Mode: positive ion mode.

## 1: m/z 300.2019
69.0705, 30 [C5H9+]; 70.0658, 100; 74.0606, 35; 81.0703, 34 [C6H9+]; 84.0811, 46; 86.0971, 33; 89.0602, 59 [C4H9O2+]; 95.0860, 31 [C7H11+]; 268.1285, 65; 283.1749, 37 [C12H27O7+ (loss of NH3)]
Tentative composition C12H30NO7+. This scan alone may not settle the call. Elutes at 2.0 min.

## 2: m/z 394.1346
70.0658, 83 [C4H8N+]; 74.0606, 100 [C3H8NO+]; 84.0812, 21 [C5H10N+]; 86.0969, 37 [C5H12N+]; 110.0716, 17; 149.0233, 59 [C8H5O3+]; 150.0266, 37; 181.0974, 19; 221.0920, 17; 282.1445, 64
Likely formula C15H23NO11 ([M+H]+, ion C15H24NO11+). This scan alone may not settle the call. Elutes at 2.0 min.

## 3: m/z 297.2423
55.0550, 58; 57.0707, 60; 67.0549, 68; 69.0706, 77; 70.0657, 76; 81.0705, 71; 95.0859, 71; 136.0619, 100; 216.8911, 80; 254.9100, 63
By mass alone: 95.0859 C7H11+, 81.0705 C6H9+, 70.0657 C4H8N+, 69.0706 C5H9+, 67.0549 C5H7+, 57.0707 C4H9+, 55.0550 C4H7+. Commonly read as 70.0657 (proline immonium), though other structures fit. Elutes at 2.0 min.

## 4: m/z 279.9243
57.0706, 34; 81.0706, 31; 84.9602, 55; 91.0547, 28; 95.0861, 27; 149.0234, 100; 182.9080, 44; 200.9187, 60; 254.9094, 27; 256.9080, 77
By mass alone: 57.0706 C4H9+. Elutes at 2.0 min.

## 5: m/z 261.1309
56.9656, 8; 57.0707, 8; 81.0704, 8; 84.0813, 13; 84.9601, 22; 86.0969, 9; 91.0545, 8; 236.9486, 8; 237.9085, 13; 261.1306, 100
By mass alone: 91.0545 C7H7+, 86.0969 C5H12N+, 84.0813 C5H10N+, 81.0704 C6H9+, 57.0707 C4H9+. Commonly read as 91.0545 (benzyl or tropylium), 86.0969 (leucine or isoleucine immonium), 84.0813 (lysine or pipecolate immonium), though other structures fit. Elutes at 2.0 min.

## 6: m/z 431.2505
70.0658, 100 [C4H8N+]; 74.0606, 71 [C3H8NO+]; 86.0969, 45 [C5H12N+]; 98.0605, 17 [C5H8NO+]; 132.1021, 22 [C6H14NO2+]; 171.1128, 18 [C8H15N2O2+]; 199.1078, 21 [C9H15N2O3+]; 300.1548, 23; 318.1658, 34 [C13H24N3O6+]; 431.2499, 28 [precursor]
Likely formula C19H34N4O7 ([M+H]+, ion C19H35N4O7+). Elutes at 2.0 min.
Chance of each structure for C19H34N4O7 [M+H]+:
0.07 CCC(C)C(NC(=O)C(NC(=O)C1CCCN1C(=O)C(N)C(C)O)C(C)O)C(=O)O (in silico)
0.06 CC(C)CC(NC(=O)C(NC(=O)C1CCCN1C(=O)C(N)C(C)O)C(C)O)C(=O)O (in silico)
0.87 something else

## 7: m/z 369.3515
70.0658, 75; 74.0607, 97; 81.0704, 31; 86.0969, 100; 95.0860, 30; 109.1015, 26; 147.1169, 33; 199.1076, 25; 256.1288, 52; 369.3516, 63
By mass alone: 147.1169 C11H15+, 109.1015 C8H13+, 95.0860 C7H11+, 86.0969 C5H12N+, 81.0704 C6H9+, 74.0607 C3H8NO+, 70.0658 C4H8N+. Commonly read as 86.0969 (leucine or isoleucine immonium), 70.0658 (proline immonium), though other structures fit. Elutes at 2.0 min.

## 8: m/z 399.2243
60.0452, 11 [C2H6NO+]; 70.0658, 77 [C4H8N+]; 84.0813, 20 [C5H10N+]; 86.0969, 100 [C5H12N+]; 129.1024, 11 [C6H13N2O+]; 157.0971, 13 [C7H13N2O2+]; 184.0738, 8; 268.1297, 15 [C12H18N3O4+]; 355.1977, 20 [C16H27N4O5+ (loss of C2H4O)]; 381.2125, 19 [C18H29N4O5+ (loss of H2O)]
Tentative composition C18H31N4O6+. This spectrum alone may not be enough to confirm it. Elutes at 2.1 min.

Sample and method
Source: Mus musculus
Mass spectrometer: Q Exactive
Method: C8 column, positive mode, Q Exactive
Extract: methanol-water (1:1)
Latitude and longitude as deposited: 35.19 N, 97.44 W
Material: heart slices
Title: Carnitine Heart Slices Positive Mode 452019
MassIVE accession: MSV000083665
